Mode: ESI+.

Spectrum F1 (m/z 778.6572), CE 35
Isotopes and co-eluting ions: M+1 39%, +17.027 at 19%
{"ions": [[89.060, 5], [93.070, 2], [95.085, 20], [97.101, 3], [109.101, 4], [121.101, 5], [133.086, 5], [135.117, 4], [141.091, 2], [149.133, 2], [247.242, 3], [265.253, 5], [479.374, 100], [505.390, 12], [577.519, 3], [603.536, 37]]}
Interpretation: Tentative composition C47H88NO7+. Elutes at 9.4 min.
Peaks:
95.085: C7H11+
121.101: C9H13+
265.253: C18H33O+
479.374: C29H51O5+
505.390: C31H53O5+
603.536: C39H71O4+ loss of C8H17NO3

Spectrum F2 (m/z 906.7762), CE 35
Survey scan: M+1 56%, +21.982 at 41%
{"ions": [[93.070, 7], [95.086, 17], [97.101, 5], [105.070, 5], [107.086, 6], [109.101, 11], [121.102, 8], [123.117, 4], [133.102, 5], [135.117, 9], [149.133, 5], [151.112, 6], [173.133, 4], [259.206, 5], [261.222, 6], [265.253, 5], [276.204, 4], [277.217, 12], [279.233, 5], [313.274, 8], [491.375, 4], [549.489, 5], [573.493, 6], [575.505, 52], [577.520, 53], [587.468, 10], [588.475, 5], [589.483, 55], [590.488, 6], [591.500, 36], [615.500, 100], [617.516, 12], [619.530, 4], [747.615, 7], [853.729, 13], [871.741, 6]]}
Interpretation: Tentative composition C55H104NO8+. Likely class: Glycerolipids. Elutes at 9.4 min.
Peaks:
93.070: C7H9+
95.086: C7H11+
97.101: C7H13+
105.070: C8H9+
107.086: C8H11+
109.101: C8H13+
121.102: C9H13+
123.117: C9H15+
135.117: C10H15+
149.133: C11H17+
151.112: C10H15O+
173.133: C13H17+
259.206: C18H27O+
261.222: C18H29O+
265.253: C18H33O+
277.217: C18H29O2+
279.233: C18H31O2+
313.274: C19H37O3+
491.375: C30H51O5+
549.489: C35H65O4+
575.505: C37H67O4+
577.520: C37H69O4+
589.483: C37H65O5+
591.500: C37H67O5+
617.516: C39H69O5+
619.530: C39H71O5+
747.615: C46H83O7+ loss of C9H21NO
853.729: C55H97O6+ loss of 2 H2O + NH3
871.741: C55H99O7+ loss of H2O + NH3

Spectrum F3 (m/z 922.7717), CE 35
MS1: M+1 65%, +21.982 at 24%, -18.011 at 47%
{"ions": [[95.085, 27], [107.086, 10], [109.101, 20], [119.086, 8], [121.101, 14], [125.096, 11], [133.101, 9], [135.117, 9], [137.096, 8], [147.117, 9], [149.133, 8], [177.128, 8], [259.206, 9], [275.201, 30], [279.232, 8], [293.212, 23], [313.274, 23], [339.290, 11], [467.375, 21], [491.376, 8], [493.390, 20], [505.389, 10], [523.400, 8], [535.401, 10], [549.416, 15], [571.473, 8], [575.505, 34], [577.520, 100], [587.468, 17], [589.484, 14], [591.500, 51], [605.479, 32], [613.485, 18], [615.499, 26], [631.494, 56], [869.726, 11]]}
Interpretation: Tentative composition C55H104NO9+. Elutes at 9.3 min.
Peaks:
95.085: C7H11+
107.086: C8H11+
109.101: C8H13+
119.086: C9H11+
121.101: C9H13+
125.096: C8H13O+
135.117: C10H15+
137.096: C9H13O+
147.117: C11H15+
149.133: C11H17+
177.128: C12H17O+
259.206: C18H27O+
275.201: C18H27O2+
279.232: C18H31O2+
293.212: C18H29O3+
313.274: C19H37O3+
339.290: C21H39O3+
467.375: C28H51O5+
493.390: C30H53O5+
505.389: C31H53O5+
523.400: C31H55O6+
535.401: C32H55O6+
549.416: C33H57O6+
575.505: C37H67O4+
577.520: C37H69O4+
589.484: C37H65O5+
591.500: C37H67O5+
605.479: C37H65O6+
869.726: C55H97O7+ loss of 2 H2O + NH3

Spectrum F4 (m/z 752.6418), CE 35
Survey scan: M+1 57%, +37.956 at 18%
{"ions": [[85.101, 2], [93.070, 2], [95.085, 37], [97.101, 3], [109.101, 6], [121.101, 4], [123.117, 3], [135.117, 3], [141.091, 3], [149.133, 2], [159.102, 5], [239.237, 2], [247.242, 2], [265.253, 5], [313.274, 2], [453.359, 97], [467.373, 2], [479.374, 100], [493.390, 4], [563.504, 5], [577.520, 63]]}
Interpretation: Tentative composition C45H86NO7+. Elutes at 9.3 min.
Peaks:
95.085: C7H11+
109.101: C8H13+
121.101: C9H13+
159.102: C8H15O3+
265.253: C18H33O+
453.359: C27H49O5+
479.374: C29H51O5+
493.390: C30H53O5+
563.504: C36H67O4+ loss of C9H19NO3
577.520: C37H69O4+ loss of C8H17NO3

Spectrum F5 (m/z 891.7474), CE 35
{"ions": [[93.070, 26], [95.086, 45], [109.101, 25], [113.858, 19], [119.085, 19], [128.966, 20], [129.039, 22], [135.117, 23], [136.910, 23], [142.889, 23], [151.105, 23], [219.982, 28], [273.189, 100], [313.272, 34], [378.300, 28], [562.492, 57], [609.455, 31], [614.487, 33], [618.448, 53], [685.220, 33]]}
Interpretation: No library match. Formula: undetermined. Small ions: 135.117 C10H15+, 119.085 C9H11+, 109.101 C8H13+, 95.086 C7H11+, 93.070 C7H9+. Elutes at 9.3 min.

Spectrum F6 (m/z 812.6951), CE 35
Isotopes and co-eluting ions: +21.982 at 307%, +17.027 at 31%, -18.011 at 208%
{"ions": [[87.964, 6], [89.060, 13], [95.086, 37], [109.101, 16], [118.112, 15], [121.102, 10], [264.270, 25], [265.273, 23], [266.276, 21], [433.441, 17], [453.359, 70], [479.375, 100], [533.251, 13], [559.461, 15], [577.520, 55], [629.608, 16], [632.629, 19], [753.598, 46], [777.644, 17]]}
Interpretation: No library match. Formula: undetermined. Mass differences fit C6H12O6 to 632.629. Small ions: 121.102 C9H13+, 109.101 C8H13+, 95.086 C7H11+, 89.060 C4H9O2+. Elutes at 9.3 min.

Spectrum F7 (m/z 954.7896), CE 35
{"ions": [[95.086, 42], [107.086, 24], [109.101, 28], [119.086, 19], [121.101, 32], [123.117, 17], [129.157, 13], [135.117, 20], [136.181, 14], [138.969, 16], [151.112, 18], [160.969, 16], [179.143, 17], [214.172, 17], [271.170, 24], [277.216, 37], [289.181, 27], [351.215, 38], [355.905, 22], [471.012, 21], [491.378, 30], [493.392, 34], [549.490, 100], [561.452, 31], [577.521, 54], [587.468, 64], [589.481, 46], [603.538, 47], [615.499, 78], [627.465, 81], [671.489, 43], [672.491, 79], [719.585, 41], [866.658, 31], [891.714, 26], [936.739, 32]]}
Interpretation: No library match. Formula: undetermined. Small ions: 151.112 C10H15O+, 135.117 C10H15+, 123.117 C9H15+, 121.101 C9H13+, 119.086 C9H11+, 109.101 C8H13+, 107.086 C8H11+, 95.086 C7H11+. The spectrum may be mixed. Elutes at 9.3 min.

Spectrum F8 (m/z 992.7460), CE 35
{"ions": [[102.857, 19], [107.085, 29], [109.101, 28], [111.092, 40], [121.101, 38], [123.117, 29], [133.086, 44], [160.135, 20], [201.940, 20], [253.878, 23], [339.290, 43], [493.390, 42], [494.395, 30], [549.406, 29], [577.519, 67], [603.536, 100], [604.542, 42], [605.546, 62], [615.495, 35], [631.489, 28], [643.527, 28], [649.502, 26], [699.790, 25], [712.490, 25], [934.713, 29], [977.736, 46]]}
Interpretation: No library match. Formula: undetermined. Small ions: 123.117 C9H15+, 121.101 C9H13+, 111.092 C6H11N2+, 109.101 C8H13+, 107.085 C8H11+. The spectrum may be mixed. Elutes at 9.3 min.

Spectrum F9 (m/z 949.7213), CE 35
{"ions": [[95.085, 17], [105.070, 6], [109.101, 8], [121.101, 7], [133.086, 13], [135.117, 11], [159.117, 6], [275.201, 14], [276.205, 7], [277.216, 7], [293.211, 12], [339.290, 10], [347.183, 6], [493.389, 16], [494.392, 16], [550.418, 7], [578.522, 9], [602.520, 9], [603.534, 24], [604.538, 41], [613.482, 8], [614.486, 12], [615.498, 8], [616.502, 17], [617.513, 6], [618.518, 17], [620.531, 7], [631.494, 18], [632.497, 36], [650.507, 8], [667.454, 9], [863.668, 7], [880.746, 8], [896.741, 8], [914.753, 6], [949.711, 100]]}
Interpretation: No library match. Formula: undetermined. Small ions: 159.117 C12H15+, 135.117 C10H15+, 121.101 C9H13+, 109.101 C8H13+, 105.070 C8H9+, 95.085 C7H11+. The spectrum may be mixed. Elutes at 9.3 min.

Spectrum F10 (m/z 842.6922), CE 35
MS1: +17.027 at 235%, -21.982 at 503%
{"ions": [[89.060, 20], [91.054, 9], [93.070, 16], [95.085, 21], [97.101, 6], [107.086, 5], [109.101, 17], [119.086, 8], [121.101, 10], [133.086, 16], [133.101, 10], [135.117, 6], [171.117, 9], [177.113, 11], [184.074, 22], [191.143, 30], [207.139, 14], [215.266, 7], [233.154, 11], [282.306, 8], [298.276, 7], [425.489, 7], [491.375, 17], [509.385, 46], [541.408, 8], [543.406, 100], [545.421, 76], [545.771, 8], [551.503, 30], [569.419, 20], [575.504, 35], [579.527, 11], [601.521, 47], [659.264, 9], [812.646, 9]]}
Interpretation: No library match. Formula: undetermined. Small ions: 171.117 C13H15+, 135.117 C10H15+, 121.101 C9H13+, 119.086 C9H11+, 109.101 C8H13+, 107.086 C8H11+, 97.101 C7H13+, 95.085 C7H11+, 93.070 C7H9+, 91.054 C7H7+, 89.060 C4H9O2+. Possible markers: 89.060 (polyethylene glycol unit). Elutes at 9.3 min.

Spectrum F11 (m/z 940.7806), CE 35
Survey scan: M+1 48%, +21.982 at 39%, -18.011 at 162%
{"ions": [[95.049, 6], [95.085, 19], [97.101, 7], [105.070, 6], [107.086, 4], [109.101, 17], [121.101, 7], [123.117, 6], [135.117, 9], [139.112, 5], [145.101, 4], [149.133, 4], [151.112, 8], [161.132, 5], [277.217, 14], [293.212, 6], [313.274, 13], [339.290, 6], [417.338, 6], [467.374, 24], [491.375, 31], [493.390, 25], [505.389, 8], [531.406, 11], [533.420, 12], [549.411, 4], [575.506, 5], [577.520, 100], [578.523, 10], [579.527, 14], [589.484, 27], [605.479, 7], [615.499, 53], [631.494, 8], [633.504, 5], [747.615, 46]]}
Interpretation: Tentative composition C55H106NO10+. This ion alone may not settle the call. Elutes at 9.3 min.
Peaks:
95.049: C6H7O+
95.085: C7H11+
97.101: C7H13+
105.070: C8H9+
107.086: C8H11+
109.101: C8H13+
121.101: C9H13+
123.117: C9H15+
135.117: C10H15+
139.112: C9H15O+
145.101: C11H13+
149.133: C11H17+
151.112: C10H15O+
161.132: C12H17+
277.217: C18H29O2+
293.212: C18H29O3+
313.274: C19H37O3+
339.290: C21H39O3+
417.338: C27H45O3+
467.374: C28H51O5+
491.375: C30H51O5+
493.390: C30H53O5+
505.389: C31H53O5+
575.506: C37H67O4+
577.520: C37H69O4+

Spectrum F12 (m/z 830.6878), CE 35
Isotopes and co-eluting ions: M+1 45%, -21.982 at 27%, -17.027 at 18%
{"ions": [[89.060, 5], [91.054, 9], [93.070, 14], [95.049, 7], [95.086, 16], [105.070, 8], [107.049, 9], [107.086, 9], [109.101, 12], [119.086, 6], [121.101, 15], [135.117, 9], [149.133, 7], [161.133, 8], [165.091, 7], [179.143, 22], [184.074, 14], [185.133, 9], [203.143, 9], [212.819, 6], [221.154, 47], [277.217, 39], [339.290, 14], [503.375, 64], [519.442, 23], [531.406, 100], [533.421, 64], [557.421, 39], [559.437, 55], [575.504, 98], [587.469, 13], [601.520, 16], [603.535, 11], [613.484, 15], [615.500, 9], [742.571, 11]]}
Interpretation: C51H92NO7+; most likely C51H88O7 as [M+NH4]+. No structure assigned. Likely class: Glycerolipids. Elutes at 9.3 min.
Peaks:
91.054: C7H7+
93.070: C7H9+
95.049: C6H7O+
95.086: C7H11+
105.070: C8H9+
107.049: C7H7O+
107.086: C8H11+
109.101: C8H13+
119.086: C9H11+
121.101: C9H13+
135.117: C10H15+
149.133: C11H17+
161.133: C12H17+
165.091: C10H13O2+
179.143: C12H19O+
184.074: C9H12O4+•
185.133: C14H17+
203.143: C14H19O+
221.154: C14H21O2+
277.217: C18H29O2+
339.290: C21H39O3+
503.375: C31H51O5+
519.442: C33H59O4+
531.406: C33H55O5+
533.421: C33H57O5+
557.421: C35H57O5+
559.437: C35H59O5+
575.504: C37H67O4+
587.469: C37H63O5+
601.520: C39H69O4+
603.535: C39H71O4+
613.484: C39H65O5+
615.500: C39H67O5+

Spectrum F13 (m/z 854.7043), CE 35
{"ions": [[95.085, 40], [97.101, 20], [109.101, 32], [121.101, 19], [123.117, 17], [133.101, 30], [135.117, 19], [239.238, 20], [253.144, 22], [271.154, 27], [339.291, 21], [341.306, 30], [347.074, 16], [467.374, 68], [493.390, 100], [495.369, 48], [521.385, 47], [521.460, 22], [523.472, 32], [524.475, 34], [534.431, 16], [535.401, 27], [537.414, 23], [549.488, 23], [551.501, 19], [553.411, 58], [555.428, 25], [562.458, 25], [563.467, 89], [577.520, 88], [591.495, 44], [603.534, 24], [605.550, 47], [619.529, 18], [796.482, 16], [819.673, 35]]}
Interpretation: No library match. Formula: undetermined. Small ions: 135.117 C10H15+, 123.117 C9H15+, 121.101 C9H13+, 109.101 C8H13+, 97.101 C7H13+, 95.085 C7H11+. The spectrum may be mixed. Elutes at 9.4 min.

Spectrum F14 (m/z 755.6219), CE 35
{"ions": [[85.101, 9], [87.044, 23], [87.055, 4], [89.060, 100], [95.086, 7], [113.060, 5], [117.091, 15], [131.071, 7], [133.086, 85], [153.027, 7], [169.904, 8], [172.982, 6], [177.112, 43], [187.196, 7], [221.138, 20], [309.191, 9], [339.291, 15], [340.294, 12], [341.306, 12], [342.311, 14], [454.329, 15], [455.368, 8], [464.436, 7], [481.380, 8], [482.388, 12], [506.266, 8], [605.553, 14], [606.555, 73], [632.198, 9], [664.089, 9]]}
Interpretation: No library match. Formula: undetermined. Small ions: 131.071 C6H11O3+, 117.091 C6H13O2+, 95.086 C7H11+, 89.060 C4H9O2+, 87.044 C4H7O2+, 85.101 C6H13+. Possible markers: 89.060 (polyethylene glycol unit). The spectrum may be mixed. Elutes at 9.3 min.

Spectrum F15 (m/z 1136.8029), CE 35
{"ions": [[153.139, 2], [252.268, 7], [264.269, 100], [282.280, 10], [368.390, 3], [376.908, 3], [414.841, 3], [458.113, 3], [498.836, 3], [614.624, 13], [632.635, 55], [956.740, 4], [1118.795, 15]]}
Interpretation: C60H114NO18+; most likely C60H113NO18 as [M+H]+. No structure assigned. Likely class: Sphingolipids. Elutes at 9.3 min.
Peaks:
252.268: C17H34N+
264.269: C18H34N+
282.280: C18H36NO+
632.635: C42H82NO2+
956.740: C54H102NO12+ loss of C6H12O6
1118.795: C60H112NO17+ loss of H2O
Candidates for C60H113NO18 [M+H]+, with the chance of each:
CCCCCCCCCCCCCC=CC(O)C(COC1OC(CO)C(OC2OC(CO)C(OC3OC(CO)C(O)C(O)C3O)C(O)C2O)C(O)C1O)NC(=O)CCCCCCCCCCCCCCCCCCCCCCC: 22%
CCCCCCCCCCCCCC=CC(O)C(COC1OC(CO)C(O)C(OC2OC(CO)C(O)C(O)C2O)C1OC1OC(CO)C(O)C(O)C1O)NC(=O)CCCCCCCCCCCCCCCCCCCCCCC: 11%
CCCCCCCCCCCCCC=CC(O)C(COC1OC(COC2OC(CO)C(OC3OC(CO)C(O)C(O)C3O)C(O)C2O)C(O)C(O)C1O)NC(=O)CCCCCCCCCCCCCCCCCCCCCCC: 9%
iGb3Cer d18:1/24:0, CCCCCCCCCCCCCC=CC(O)C(COC1OC(CO)C(OC2OC(CO)C(O)C(OC3OC(CO)C(O)C(O)C3O)C2O)C(O)C1O)NC(=O)CCCCCCCCCCCCCCCCCCCCCCC: 8%
something else: 50%

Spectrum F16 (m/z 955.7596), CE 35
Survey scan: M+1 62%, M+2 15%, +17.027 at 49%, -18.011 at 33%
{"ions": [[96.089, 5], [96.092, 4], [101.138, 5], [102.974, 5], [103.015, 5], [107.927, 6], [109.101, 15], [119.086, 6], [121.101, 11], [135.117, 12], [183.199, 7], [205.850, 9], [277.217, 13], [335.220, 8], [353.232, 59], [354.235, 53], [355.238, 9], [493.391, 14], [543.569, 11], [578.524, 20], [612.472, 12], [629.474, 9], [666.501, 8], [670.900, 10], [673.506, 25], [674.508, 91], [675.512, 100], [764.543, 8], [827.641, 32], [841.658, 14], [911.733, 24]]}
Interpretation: Tentative composition C57H104NaO9+. Likely class: Glycerolipids. This ion alone may not settle the call. Elutes at 9.3 min.
Peaks:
103.015: C5H4NaO+
109.101: C8H13+
119.086: C9H11+
121.101: C9H13+
135.117: C10H15+
277.217: C18H29O2+
335.220: C18H32NaO4+
354.235: C27H30+•
612.472: C37H65NaO5+•
629.474: C37H66NaO6+
673.506: C41H69O7+
674.508: C39H71NaO7+•
827.641: C49H88NaO8+ loss of C8H16O

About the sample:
MS platform: Obitrap ID-X Tribrid
This injection: method: reversed-phase C18, positive ESI, lipidomics; run type: pooled QC; material: Bone
Title: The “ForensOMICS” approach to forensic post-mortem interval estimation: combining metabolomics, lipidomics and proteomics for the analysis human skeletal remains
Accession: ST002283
